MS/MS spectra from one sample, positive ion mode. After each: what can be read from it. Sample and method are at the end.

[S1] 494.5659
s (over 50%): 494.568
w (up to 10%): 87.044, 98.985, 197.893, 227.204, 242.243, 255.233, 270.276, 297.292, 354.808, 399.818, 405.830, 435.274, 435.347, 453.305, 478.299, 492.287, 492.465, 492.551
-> Best ion formula, uncertain: C34H72N+. Retention time: 10.0 min.

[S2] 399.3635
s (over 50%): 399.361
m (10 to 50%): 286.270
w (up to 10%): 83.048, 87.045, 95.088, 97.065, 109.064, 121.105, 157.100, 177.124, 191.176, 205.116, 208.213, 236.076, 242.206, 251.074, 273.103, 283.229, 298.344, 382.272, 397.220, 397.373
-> Composition C28H47O+; not identified further. This scan alone may not settle the call. Retention time: 9.6 min.

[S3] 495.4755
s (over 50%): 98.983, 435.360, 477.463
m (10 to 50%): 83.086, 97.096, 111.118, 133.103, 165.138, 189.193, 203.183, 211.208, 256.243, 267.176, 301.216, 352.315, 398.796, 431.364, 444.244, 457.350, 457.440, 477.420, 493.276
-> Best ion formula, uncertain: C32H63O3+. This scan alone may not settle the call. Retention time: 9.7 min.

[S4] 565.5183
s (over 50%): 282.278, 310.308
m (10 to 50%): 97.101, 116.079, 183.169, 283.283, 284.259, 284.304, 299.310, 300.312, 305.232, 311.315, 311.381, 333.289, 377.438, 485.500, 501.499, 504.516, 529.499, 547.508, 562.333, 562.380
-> Composition C36H69O4+; not identified further. This scan alone may not settle the call. Some main peaks are unassigned, so the spectrum may be mixed. Retention time: 9.5 min.

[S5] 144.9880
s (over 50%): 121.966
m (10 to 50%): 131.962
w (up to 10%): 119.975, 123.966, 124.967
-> Reads as inorganic or metal-containing ion. Retention time: 10.0 min.

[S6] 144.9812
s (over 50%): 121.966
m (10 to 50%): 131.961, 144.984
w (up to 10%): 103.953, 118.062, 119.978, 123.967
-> Reads as inorganic or metal-containing ion. Retention time: 9.8 min.

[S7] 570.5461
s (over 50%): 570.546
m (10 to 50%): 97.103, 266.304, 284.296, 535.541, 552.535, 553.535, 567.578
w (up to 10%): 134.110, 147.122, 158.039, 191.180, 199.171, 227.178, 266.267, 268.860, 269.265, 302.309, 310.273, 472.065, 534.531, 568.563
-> Composition C35H72NO4+; not identified further. Retention time: 9.6 min.

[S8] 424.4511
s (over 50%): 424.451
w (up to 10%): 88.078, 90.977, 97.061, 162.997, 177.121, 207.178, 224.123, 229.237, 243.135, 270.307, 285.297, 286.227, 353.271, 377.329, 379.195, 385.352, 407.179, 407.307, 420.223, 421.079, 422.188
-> Best ion formula, uncertain: C28H58NO+. This scan alone may not settle the call. Retention time: 9.9 min.

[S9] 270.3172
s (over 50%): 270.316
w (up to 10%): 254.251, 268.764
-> Best ion formula, uncertain: C18H40N+. This scan alone may not settle the call. Retention time: 9.9 min.

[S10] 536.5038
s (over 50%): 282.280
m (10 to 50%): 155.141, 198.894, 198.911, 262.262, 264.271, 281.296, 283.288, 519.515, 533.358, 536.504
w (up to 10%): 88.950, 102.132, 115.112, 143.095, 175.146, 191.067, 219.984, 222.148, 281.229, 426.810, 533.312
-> A weak lead: Cer 34:2;O2, C34H65NO3, [M+H]+. Retention time: 9.5 min.
Peaks: 536.504: precursor; 282.280: C18H36NO+; 222.148: C13H20NO2+; 115.112: C7H15O+

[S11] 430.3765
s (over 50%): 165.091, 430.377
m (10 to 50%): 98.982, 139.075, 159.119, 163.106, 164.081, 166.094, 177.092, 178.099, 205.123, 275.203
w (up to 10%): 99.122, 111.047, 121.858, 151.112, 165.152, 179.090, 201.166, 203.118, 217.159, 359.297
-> Best ion formula, uncertain: C29H49O2+. What was isolated is the M+1 isotope of that ion. Retention time: 9.6 min.

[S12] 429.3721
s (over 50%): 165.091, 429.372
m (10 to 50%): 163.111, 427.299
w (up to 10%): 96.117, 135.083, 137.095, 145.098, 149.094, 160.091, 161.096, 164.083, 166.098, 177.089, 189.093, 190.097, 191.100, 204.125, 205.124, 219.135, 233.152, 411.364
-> Composition C29H49O2+; not identified further. This scan alone may not settle the call. Retention time: 9.6 min.
Peaks: 429.372: precursor; 411.364: C29H47O+ (H2O lost); 165.091: C10H13O2+; 163.111: C11H15O+; 161.096: C11H13O+; 137.095: C9H13O+

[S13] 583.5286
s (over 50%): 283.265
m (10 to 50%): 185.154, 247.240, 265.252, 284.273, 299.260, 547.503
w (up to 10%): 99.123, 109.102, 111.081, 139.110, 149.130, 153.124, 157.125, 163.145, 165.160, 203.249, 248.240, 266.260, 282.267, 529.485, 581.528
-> C36H71O5+; most likely C36H70O5 as [M+H]+. No structure assigned. Retention time: 9.5 min.

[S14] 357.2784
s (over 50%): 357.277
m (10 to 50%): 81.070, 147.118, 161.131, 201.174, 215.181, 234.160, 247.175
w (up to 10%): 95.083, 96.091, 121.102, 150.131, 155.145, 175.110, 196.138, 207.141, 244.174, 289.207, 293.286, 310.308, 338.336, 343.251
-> Composition C24H37O2+; not identified further. This scan alone may not settle the call. Retention time: 9.7 min.

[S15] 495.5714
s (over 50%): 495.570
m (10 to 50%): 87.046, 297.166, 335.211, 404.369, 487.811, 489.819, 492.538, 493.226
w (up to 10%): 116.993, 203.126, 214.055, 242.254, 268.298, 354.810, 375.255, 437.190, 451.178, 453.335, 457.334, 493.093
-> Best ion formula, uncertain: C34H72N+. What was isolated is the M+1 isotope of that ion. Retention time: 10.0 min.

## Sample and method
Species: Homo sapiens
Acquired on: maXis impact HD
Study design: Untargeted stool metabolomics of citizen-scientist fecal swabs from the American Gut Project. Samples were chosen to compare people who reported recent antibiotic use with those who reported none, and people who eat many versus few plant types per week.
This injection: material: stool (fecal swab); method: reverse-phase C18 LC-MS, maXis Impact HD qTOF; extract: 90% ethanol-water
Dataset: American Gut Phase 1 - Metabolomics
